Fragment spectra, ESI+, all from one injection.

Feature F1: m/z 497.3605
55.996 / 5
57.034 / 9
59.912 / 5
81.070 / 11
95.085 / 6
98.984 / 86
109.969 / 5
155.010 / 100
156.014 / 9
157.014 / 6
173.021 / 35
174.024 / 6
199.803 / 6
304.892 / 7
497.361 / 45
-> Tentative composition C25H54O7P+. Confidence 0.67. Eluted at 6.8 min.
Structure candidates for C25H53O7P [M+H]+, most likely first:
  CCCCCCCCCCCCCCCCCCCCC(O)COCC(O)COP(=O)(O)O (in silico) 0.11
  CCCCCCCCCCCCCCCCCCCCC(O)COP(=O)(O)OCC(O)CO (in silico) 0.03
  other 0.86
Fragment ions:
  57.034 = C3H5O+
  81.070 = C6H9+
  95.085 = C7H11+
  98.984 = H4O4P+
  155.010 = C3H8O5P+
  173.021 = C3H10O6P+
  497.361 = C25H54O7P+ precursor

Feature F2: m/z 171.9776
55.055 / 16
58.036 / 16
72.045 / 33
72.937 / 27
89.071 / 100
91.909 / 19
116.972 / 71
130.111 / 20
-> Unknown. Eluted at 9.9 min.

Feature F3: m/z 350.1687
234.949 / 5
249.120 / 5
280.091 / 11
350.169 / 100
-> Tentative composition C15H25N3NaO5+. Confidence 0.80. Eluted at 4.8 min.
Fragment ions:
  249.120 = C11H18N2NaO3+
  280.091 = C10H15N3NaO5+ (C5H10 lost)
  350.169 = C15H25N3NaO5+ precursor

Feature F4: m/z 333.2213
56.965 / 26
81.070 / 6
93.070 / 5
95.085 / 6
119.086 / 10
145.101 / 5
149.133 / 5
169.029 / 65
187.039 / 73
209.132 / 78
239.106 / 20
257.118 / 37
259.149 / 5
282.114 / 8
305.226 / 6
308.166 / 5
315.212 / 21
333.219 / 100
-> Mass differences fit H2O to 315.212. Low-mass fragments fit 149.133 C11H17+, 145.101 C11H13+, 119.086 C9H11+, 95.085 C7H11+, 93.070 C7H9+, 81.070 C6H9+. Eluted at 4.0 min.

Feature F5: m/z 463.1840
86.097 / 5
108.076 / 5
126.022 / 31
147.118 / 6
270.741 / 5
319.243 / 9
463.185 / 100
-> Ion formula C24H28N2NaO6+; adduct and structure open. This ion alone may not settle the call. Eluted at 3.7 min.

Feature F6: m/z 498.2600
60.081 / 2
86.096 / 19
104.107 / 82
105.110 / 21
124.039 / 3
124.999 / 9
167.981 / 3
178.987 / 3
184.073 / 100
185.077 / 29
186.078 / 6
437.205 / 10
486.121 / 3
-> Low-mass fragments fit 104.107 C5H14NO+, 86.096 C5H12N+. Often a marker: 104.107 (choline); isomers are possible. Eluted at 6.2 min.

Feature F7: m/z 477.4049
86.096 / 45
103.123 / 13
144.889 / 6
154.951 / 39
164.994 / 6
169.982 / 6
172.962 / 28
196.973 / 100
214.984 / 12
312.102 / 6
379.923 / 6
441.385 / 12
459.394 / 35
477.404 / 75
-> Likely formula C29H52N2O3 ([M+H]+, ion C29H53N2O3+). Eluted at 4.2 min.

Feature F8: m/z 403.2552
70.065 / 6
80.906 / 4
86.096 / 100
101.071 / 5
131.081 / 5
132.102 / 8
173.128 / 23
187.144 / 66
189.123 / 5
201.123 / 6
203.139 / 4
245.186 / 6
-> Tentative composition C18H35N4O6+. Confidence 0.59. Eluted at 2.8 min.
Fragment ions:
  70.065 = C4H8N+
  86.096 = C5H12N+
  101.071 = C4H9N2O+
  131.081 = C5H11N2O2+
  132.102 = C6H14NO2+
  173.128 = C8H17N2O2+
  187.144 = C9H19N2O2+
  189.123 = C8H17N2O3+
  201.123 = C9H17N2O3+
  203.139 = C9H19N2O3+
  245.186 = C12H25N2O3+

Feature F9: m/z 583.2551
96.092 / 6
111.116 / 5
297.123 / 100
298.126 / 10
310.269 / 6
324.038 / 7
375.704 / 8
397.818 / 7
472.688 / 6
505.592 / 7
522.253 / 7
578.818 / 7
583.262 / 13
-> Likely formula C33H34N4O6 ([M+H]+, ion C33H35N4O6+). Confidence 0.73. Eluted at 5.0 min.
Fragment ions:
  111.116 = C8H15+
  297.123 = C17H17N2O3+
  583.262 = C33H35N4O6+ precursor

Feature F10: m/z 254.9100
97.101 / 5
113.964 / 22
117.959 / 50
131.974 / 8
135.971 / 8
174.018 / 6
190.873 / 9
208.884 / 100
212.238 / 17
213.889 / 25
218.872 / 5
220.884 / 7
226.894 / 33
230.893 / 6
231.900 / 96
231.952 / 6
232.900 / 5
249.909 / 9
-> Likely inorganic or metal-containing ion. Confidence 0.80. Eluted at 11.9 min.

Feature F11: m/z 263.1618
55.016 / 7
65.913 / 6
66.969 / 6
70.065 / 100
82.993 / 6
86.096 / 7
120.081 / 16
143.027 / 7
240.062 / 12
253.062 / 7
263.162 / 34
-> Low-mass fragments fit 86.096 C5H12N+, 70.065 C4H8N+. Often a marker: 70.065 (proline immonium); isomers are possible. Eluted at 3.0 min.

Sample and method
Species: Rattus
Instrument: Q Exactive
Preparation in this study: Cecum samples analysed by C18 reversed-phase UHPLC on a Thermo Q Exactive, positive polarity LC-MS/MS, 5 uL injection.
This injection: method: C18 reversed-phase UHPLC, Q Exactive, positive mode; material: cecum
Project: SEED - Rat Cecum
Keywords: SEED, CMI, rat, cecum
